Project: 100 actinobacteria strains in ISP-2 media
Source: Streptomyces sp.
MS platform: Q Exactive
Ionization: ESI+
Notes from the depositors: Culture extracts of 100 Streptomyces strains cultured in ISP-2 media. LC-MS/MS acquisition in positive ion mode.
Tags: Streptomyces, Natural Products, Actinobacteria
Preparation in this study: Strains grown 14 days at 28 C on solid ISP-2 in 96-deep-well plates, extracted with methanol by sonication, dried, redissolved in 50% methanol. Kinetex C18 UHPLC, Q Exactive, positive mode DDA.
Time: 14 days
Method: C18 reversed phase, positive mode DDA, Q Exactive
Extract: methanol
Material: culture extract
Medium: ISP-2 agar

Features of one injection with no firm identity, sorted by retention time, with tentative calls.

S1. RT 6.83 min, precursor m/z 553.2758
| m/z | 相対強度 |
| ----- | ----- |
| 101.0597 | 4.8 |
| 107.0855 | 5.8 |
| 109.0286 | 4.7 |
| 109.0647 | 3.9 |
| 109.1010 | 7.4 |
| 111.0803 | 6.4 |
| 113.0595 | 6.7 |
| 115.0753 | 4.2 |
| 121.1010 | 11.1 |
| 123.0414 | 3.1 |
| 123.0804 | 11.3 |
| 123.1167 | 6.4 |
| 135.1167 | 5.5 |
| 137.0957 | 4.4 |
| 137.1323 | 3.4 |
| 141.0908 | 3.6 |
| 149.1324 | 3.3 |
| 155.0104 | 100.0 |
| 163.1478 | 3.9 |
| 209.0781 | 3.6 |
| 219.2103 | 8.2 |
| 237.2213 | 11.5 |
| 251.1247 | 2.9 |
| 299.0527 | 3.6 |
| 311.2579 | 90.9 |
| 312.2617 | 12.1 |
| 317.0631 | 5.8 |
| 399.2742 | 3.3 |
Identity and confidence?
Probably LPI 16:1, C25H47O12P, as [M+H-H2O]+. (p = 0.70).
Peak formulas, by exact mass: 317.0631 = C9H18O10P+ | 311.2579 = C19H35O3+ | 237.2213 = C16H29O+ | 219.2103 = C16H27+ | 155.0104 = C3H8O5P+ | 137.0957 = C9H13O+ | 135.1167 = C10H15+ | 123.1167 = C9H15+ | 121.1010 = C9H13+ | 115.0753 = C6H11O2+ | 113.0595 = C6H9O2+ | 111.0803 = C7H11O+ | 109.1010 = C8H13+ | 109.0286 = C6H5O2+ | 107.0855 = C8H11+ | 101.0597 = C5H9O2+

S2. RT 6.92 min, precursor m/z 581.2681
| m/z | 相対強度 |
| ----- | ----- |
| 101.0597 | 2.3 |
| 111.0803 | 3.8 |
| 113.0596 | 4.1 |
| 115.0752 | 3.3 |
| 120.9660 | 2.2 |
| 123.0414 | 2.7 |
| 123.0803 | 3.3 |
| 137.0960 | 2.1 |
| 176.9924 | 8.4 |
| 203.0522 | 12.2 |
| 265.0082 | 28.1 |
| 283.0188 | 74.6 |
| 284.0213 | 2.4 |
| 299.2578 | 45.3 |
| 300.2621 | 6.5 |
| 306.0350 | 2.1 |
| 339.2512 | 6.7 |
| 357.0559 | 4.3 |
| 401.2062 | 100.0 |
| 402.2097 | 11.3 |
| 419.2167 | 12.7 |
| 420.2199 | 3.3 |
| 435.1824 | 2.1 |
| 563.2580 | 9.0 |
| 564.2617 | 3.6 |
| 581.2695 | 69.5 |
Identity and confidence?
Probably LPI 15:0, C24H47O12P, as [M+Na]+. (p = 0.74).
Peak formulas, by exact mass: 581.2695 = C24H47NaO12P+ (precursor) | 563.2580 = C24H45NaO11P+ loss of H2O | 419.2167 = C18H37NaO7P+ | 401.2062 = C18H35NaO6P+ | 357.0559 = C9H19NaO11P+ | 299.2578 = C18H35O3+ | 283.0188 = C6H13NaO9P+ | 265.0082 = C6H11NaO8P+ | 203.0522 = C6H12NaO6+ | 176.9924 = C3H7NaO5P+ | 113.0596 = C6H9O2+

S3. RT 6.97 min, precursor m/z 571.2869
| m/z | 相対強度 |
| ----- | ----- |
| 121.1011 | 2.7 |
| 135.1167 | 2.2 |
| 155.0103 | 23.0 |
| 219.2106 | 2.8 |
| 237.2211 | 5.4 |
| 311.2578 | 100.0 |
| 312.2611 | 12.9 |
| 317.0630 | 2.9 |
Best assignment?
A weak lead: LPI 16:1, C25H47O12P, [M+H]+. (p = 0.64).
Peak formulas, by exact mass: 311.2578 = C19H35O3+ | 237.2211 = C16H29O+ | 155.0103 = C3H8O5P+

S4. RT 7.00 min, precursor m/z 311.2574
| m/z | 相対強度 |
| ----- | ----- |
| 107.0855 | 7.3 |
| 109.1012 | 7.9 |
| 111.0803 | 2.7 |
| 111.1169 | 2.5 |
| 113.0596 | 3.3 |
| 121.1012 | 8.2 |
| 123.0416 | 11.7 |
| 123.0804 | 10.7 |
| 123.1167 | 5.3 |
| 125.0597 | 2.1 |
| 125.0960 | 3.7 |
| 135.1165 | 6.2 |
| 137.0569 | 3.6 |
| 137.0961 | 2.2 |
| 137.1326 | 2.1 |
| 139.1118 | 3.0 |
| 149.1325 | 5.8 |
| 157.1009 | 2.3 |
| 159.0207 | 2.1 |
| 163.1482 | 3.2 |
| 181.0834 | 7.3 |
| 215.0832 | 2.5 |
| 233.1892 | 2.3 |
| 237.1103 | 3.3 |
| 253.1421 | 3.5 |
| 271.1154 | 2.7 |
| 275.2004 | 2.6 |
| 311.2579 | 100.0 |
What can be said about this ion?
The ion is C19H35O3+. (p = 1.00).
Peak formulas, by exact mass: 311.2579 = C19H35O3+ (precursor) | 233.1892 = C16H25O+ loss of C3H10O2 | 163.1482 = C12H19+ | 157.1009 = C12H13+ | 149.1325 = C11H17+ | 139.1118 = C9H15O+ | 137.1326 = C10H17+ | 137.0961 = C9H13O+ | 135.1165 = C10H15+ | 125.0960 = C8H13O+ | 125.0597 = C7H9O2+ | 123.1167 = C9H15+ | 121.1012 = C9H13+ | 113.0596 = C6H9O2+ | 111.1169 = C8H15+ | 111.0803 = C7H11O+ | 109.1012 = C8H13+ | 107.0855 = C8H11+

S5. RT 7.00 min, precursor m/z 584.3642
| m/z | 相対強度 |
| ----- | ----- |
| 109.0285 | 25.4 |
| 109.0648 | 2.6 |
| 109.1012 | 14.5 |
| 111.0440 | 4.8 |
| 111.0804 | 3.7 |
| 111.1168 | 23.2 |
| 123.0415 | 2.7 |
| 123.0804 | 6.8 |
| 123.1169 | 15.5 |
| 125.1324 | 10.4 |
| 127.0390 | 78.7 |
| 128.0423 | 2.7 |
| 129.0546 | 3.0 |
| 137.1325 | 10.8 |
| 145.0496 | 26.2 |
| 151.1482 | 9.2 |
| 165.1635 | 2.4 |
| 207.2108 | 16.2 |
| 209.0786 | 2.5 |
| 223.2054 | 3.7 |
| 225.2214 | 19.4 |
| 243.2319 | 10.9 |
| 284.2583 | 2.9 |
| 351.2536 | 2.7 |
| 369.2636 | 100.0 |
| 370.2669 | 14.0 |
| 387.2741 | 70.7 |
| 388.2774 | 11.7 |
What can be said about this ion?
The ion is C27H54NO12+. (p = 0.96).
Peak formulas, by exact mass: 387.2741 = C21H39O6+ | 243.2319 = C15H31O2+ | 225.2214 = C15H29O+ | 207.2108 = C15H27+ | 151.1482 = C11H19+ | 145.0496 = C6H9O4+ | 137.1325 = C10H17+ | 127.0390 = C6H7O3+ | 125.1324 = C9H17+ | 123.1169 = C9H15+ | 111.1168 = C8H15+ | 111.0440 = C6H7O2+ | 109.1012 = C8H13+ | 109.0285 = C6H5O2+

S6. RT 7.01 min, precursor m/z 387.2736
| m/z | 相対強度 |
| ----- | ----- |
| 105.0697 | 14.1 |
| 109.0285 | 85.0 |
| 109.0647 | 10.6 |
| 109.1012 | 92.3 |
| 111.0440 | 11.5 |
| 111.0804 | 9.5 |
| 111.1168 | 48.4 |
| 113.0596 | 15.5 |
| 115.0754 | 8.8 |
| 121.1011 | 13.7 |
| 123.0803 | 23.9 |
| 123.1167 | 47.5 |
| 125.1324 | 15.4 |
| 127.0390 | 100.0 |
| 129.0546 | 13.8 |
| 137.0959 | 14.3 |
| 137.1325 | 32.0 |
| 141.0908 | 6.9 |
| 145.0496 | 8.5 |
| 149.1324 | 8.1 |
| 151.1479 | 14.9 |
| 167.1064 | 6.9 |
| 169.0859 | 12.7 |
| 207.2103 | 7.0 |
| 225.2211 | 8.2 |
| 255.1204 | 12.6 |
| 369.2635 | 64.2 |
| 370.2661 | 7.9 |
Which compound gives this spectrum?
Best ion formula, uncertain: C21H39O6+. (p = 0.64).
Peak formulas, by exact mass: 369.2635 = C21H37O5+ loss of H2O | 225.2211 = C15H29O+ | 207.2103 = C15H27+ | 169.0859 = C9H13O3+ | 167.1064 = C10H15O2+ | 151.1479 = C11H19+ | 149.1324 = C11H17+ | 145.0496 = C6H9O4+ | 141.0908 = C8H13O2+ | 137.1325 = C10H17+ | 137.0959 = C9H13O+ | 129.0546 = C6H9O3+ | 127.0390 = C6H7O3+ | 125.1324 = C9H17+ | 123.1167 = C9H15+ | 121.1011 = C9H13+ | 115.0754 = C6H11O2+ | 113.0596 = C6H9O2+ | 111.1168 = C8H15+ | 111.0804 = C7H11O+ | 111.0440 = C6H7O2+ | 109.1012 = C8H13+ | 109.0647 = C7H9O+ | 109.0285 = C6H5O2+ | 105.0697 = C8H9+

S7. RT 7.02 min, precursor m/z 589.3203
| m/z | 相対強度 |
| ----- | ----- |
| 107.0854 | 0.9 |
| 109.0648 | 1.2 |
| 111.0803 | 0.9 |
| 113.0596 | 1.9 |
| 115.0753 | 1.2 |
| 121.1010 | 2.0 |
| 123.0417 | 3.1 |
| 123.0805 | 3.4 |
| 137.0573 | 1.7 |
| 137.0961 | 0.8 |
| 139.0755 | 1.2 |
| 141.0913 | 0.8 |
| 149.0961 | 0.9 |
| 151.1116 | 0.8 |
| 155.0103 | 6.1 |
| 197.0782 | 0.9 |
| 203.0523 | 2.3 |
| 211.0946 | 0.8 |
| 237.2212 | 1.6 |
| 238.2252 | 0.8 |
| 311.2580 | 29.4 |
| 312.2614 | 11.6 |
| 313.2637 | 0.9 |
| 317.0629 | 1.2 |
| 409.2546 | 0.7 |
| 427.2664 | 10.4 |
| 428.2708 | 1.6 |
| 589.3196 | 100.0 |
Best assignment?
C27H50NaO12+; most likely C27H50O12 as [M+Na]+. No structure assigned. Another ion of the same compound would help confirm this. (p = 0.89).
Peak formulas, by exact mass: 589.3196 = C27H50NaO12+ (precursor) | 427.2664 = C21H40NaO7+ | 311.2580 = C19H35O3+ | 237.2212 = C16H29O+ | 203.0523 = C6H12NaO6+ | 139.0755 = C8H11O2+ | 137.0573 = C6H10NaO2+ | 121.1010 = C9H13+ | 115.0753 = C6H11O2+ | 113.0596 = C6H9O2+ | 109.0648 = C7H9O+

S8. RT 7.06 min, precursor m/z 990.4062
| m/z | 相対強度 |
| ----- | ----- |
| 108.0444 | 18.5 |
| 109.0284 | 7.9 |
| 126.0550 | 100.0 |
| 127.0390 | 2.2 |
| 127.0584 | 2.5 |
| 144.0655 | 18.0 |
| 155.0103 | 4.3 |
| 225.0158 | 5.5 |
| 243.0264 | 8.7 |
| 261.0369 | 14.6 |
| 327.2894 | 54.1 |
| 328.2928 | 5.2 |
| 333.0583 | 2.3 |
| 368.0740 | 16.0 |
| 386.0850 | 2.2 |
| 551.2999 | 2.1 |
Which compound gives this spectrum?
Small ions: 144.0655 C6H10NO3+, 126.0550 C6H8NO2+.
